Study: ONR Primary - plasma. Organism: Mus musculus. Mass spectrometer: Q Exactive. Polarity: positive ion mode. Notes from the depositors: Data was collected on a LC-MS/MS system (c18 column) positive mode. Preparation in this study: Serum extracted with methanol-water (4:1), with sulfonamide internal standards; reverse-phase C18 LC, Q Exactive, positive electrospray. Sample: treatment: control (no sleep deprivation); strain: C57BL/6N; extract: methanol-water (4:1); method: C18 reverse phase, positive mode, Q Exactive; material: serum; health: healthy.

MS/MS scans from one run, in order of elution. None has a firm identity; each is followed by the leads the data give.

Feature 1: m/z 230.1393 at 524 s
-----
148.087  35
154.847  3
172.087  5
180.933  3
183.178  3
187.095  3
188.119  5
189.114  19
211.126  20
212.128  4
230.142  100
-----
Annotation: Small ions: 172.087 C10H10N3+, 148.087 C8H10N3+. Formula: undetermined. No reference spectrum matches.

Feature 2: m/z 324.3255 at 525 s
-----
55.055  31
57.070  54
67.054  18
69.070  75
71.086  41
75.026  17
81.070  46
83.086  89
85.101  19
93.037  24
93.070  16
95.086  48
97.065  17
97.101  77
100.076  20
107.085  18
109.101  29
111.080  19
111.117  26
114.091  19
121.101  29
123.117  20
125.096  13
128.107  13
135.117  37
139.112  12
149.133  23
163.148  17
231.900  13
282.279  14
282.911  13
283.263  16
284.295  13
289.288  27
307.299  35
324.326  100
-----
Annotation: Likely the lipid FA 21:1 amide (C21H41NO, [M+H]+). (p = 0.75).
Annotated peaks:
55.055 C4H7+
57.070 C4H9+
67.054 C5H7+
69.070 C5H9+
71.086 C5H11+
81.070 C6H9+
83.086 C6H11+
85.101 C6H13+
93.070 C7H9+
95.086 C7H11+
97.065 C6H9O+
97.101 C7H13+
100.076 C5H10NO+
107.085 C8H11+
109.101 C8H13+
111.080 C7H11O+
111.117 C8H15+
114.091 C6H12NO+
121.101 C9H13+
123.117 C9H15+
125.096 C8H13O+ (loss of C13H29N)
128.107 C7H14NO+ (loss of C14H28)
135.117 C10H15+ (loss of C11H27NO)
139.112 C9H15O+ (loss of C12H27N)
149.133 C11H17+ (loss of C10H25NO)
163.148 C12H19+ (loss of C9H23NO)
282.279 C18H36NO+ (loss of C3H6)
284.295 C18H38NO+ (loss of C3H4)
289.288 C21H37+ (loss of H2O + NH3)
307.299 C21H39O+ (loss of NH3)
324.326 C21H42NO+ (precursor)

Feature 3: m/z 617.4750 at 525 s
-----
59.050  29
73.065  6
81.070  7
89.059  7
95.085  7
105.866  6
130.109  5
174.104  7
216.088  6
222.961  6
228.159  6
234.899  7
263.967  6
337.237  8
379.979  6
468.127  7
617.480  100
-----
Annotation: Small ions: 95.085 C7H11+, 89.059 C4H9O2+, 81.070 C6H9+, 73.065 C4H9O+, 59.050 C3H7O+. Formula: undetermined. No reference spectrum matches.

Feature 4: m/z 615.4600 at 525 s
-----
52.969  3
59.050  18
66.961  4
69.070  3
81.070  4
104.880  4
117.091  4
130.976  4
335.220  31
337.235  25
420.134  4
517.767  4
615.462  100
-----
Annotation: Best ion formula, uncertain: C36H64NaO6+. (p = 0.75).
Annotated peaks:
59.050 C3H7O+
69.070 C5H9+
81.070 C6H9+
117.091 C6H13O2+
335.220 C18H32NaO4+
337.235 C18H34NaO4+
615.462 C36H64NaO6+ (precursor)

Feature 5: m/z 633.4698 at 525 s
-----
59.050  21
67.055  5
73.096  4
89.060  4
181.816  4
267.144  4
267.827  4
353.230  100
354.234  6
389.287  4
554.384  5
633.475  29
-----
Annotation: Best ion formula, uncertain: C36H66NaO7+. Another ion of the same compound would help confirm this. (p = 0.57).
Annotated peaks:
59.050 C3H7O+
67.055 C5H7+
353.230 C18H34NaO5+
633.475 C36H66NaO7+ (precursor)

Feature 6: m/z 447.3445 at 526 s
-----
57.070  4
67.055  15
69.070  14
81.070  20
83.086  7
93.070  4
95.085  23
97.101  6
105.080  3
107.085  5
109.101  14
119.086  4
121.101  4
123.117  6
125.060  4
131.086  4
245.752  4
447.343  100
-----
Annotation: Best ion formula, uncertain: C26H48NaO4+. (p = 0.54).
Annotated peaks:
57.070 C4H9+
67.055 C5H7+
69.070 C5H9+
81.070 C6H9+
83.086 C6H11+
93.070 C7H9+
95.085 C7H11+
97.101 C7H13+
107.085 C8H11+
109.101 C8H13+
119.086 C9H11+
121.101 C9H13+
123.117 C9H15+
125.060 C7H9O2+
131.086 C10H11+
447.343 C26H48NaO4+ (precursor)

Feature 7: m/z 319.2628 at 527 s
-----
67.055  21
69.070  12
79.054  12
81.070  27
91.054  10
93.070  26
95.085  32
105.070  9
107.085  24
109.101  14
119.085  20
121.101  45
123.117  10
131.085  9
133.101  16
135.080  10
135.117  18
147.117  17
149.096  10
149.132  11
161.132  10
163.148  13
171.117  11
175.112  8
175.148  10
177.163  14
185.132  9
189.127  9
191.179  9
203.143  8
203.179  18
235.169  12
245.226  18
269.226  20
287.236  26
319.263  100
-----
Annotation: Tentatively the lipid FA 20:3;O methyl ester (C21H36O3, [M+H-H2O]+). (p = 0.74).
Annotated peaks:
67.055 C5H7+
69.070 C5H9+
79.054 C6H7+
81.070 C6H9+
91.054 C7H7+
93.070 C7H9+
95.085 C7H11+
105.070 C8H9+
107.085 C8H11+
109.101 C8H13+
119.085 C9H11+
121.101 C9H13+ (loss of C12H22O2)
123.117 C9H15+ (loss of C12H20O2)
131.085 C10H11+ (loss of C11H24O2)
133.101 C10H13+ (loss of C11H22O2)
135.080 C9H11O+ (loss of C12H24O)
135.117 C10H15+ (loss of C11H20O2)
147.117 C11H15+ (loss of C10H20O2)
149.096 C10H13O+ (loss of C11H22O)
149.132 C11H17+ (loss of C10H18O2)
161.132 C12H17+ (loss of C9H18O2)
163.148 C12H19+ (loss of C9H16O2)
171.117 C13H15+ (loss of C8H20O2)
175.112 C12H15O+ (loss of C9H20O)
175.148 C13H19+ (loss of C8H16O2)
177.163 C13H21+ (loss of C8H14O2)
189.127 C13H17O+ (loss of C8H18O)
191.179 C14H23+ (loss of C7H12O2)
203.143 C14H19O+ (loss of C7H16O)
203.179 C15H23+ (loss of C6H12O2)
235.169 C15H23O2+ (loss of C6H12)
245.226 C18H29+ (loss of C3H6O2)
269.226 C20H29+ (loss of CH6O2)
287.236 C20H31O+ (loss of CH4O)
319.263 C21H35O2+ (precursor)

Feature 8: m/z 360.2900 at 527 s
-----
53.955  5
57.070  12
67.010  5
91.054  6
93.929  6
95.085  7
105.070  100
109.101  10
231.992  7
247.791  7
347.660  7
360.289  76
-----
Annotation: Best ion formula, uncertain: C23H38NO2+. Another ion of the same compound would help confirm this. (p = 0.83).
Annotated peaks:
57.070 C4H9+
91.054 C7H7+
95.085 C7H11+
105.070 C8H9+
109.101 C8H13+
360.289 C23H38NO2+ (precursor)

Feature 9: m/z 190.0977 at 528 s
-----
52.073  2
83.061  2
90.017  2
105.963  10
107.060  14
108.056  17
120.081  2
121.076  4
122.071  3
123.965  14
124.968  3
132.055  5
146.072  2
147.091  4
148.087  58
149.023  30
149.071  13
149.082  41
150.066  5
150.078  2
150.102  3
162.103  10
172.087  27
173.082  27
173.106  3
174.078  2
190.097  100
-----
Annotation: Ion C10H12N3O+, likely [M+H]+ of C10H11N3O; structure open. (p = 0.75).
Annotated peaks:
83.061 C4H7N2+ (loss of C6H5NO)
107.060 C6H7N2+ (loss of C4H5NO)
108.056 C5H6N3+ (loss of C5H6O)
120.081 C8H10N+ (loss of C2H2N2O)
121.076 C7H9N2+ (loss of C3H3NO)
122.071 C6H8N3+ (loss of C4H4O)
132.055 C7H6N3+ (loss of C3H6O)
147.091 C9H11N2+ (loss of HNCO)
148.087 C8H10N3+ (loss of C2H2O)
149.071 C8H9N2O+ (loss of C2H3N)
150.066 C7H8N3O+ (loss of C3H4)
162.103 C9H12N3+ (loss of CO)
172.087 C10H10N3+ (loss of H2O)
190.097 C10H12N3O+ (precursor)
Possible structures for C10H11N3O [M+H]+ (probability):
Cc1cc(C)n2c(=O)cc(C)nc2n1 (in silico): 0.10
none of these: 0.90

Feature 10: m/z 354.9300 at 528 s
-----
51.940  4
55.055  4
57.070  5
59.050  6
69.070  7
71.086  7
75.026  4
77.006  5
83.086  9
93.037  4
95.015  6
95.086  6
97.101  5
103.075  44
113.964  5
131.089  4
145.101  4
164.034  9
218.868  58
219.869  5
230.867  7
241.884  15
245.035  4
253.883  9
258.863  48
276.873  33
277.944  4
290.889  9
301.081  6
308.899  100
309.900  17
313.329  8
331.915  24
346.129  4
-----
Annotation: Reads as inorganic or metal-containing ion. (p = 0.80)

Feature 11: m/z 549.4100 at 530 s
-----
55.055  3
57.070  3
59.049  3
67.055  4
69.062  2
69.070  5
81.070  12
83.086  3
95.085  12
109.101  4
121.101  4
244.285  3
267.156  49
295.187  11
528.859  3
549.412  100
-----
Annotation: Best ion formula, uncertain: C31H58NaO6+. (p = 0.59).
Annotated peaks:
55.055 C4H7+
57.070 C4H9+
59.049 C3H7O+
67.055 C5H7+
69.070 C5H9+
81.070 C6H9+
83.086 C6H11+
95.085 C7H11+
109.101 C8H13+
121.101 C9H13+
267.156 C13H24NaO4+
295.187 C15H28NaO4+
549.412 C31H58NaO6+ (precursor)

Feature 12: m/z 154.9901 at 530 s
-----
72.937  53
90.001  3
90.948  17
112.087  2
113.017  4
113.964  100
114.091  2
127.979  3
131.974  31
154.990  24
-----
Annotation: Reads as inorganic or metal-containing ion. (p = 0.80)

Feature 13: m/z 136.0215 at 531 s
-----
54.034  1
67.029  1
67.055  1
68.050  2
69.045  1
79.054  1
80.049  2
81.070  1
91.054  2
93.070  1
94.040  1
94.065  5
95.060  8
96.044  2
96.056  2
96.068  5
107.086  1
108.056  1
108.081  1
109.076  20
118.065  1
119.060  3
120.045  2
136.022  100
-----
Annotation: Best ion formula, uncertain: C7H6NS+. This spectrum alone may not be enough to confirm it.

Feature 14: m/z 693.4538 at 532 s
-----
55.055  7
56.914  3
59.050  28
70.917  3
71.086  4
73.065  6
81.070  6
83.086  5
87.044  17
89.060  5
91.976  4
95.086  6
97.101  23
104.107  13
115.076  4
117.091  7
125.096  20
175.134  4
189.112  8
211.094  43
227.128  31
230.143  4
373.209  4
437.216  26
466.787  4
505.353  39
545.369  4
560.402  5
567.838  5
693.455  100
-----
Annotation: Best ion formula, uncertain: C37H66NaO10+.
Annotated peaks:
55.055 C4H7+
59.050 C3H7O+
71.086 C5H11+
73.065 C4H9O+
81.070 C6H9+
83.086 C6H11+
87.044 C4H7O2+
95.086 C7H11+
97.101 C7H13+
115.076 C6H11O2+
117.091 C6H13O2+
125.096 C8H13O+
189.112 C9H17O4+
211.094 C9H16NaO4+
227.128 C12H19O4+
437.216 C21H34NaO8+
505.353 C30H49O6+ (loss of C7H17NaO4)
545.369 C29H53O9+ (loss of C8H13NaO)
693.455 C37H66NaO10+ (precursor)

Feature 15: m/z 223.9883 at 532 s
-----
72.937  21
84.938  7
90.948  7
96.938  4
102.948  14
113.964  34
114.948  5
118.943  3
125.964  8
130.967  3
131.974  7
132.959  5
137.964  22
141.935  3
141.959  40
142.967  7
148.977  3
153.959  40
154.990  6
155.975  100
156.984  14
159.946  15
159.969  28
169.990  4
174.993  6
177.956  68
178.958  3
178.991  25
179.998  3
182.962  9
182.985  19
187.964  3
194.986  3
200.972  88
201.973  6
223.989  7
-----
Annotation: Reads as inorganic or metal-containing ion. (p = 0.80)

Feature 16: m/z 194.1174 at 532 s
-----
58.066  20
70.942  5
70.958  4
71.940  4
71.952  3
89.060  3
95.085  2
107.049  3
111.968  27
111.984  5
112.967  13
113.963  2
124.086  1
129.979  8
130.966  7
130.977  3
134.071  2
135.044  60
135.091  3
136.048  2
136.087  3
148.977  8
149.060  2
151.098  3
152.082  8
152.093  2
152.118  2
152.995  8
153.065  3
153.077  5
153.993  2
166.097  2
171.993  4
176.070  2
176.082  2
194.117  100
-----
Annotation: Tentatively (4-carboxyphenyl)methyl-trimethylazanium, C[N+](C)(C)Cc1ccc(C(=O)O)cc1 (C11H16NO2, [M]+). (p = 0.50).
Annotated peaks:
58.066 C3H8N+ (loss of C8H8O2)
107.049 C7H7O+ (loss of C4H9NO)
135.044 C8H7O2+ (loss of C3H9N)
194.117 C11H16NO2+ (precursor)
Possible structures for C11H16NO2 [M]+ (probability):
(4-carboxyphenyl)methyl-trimethylazanium, C[N+](C)(C)Cc1ccc(C(=O)O)cc1: 0.50
none of these: 0.50
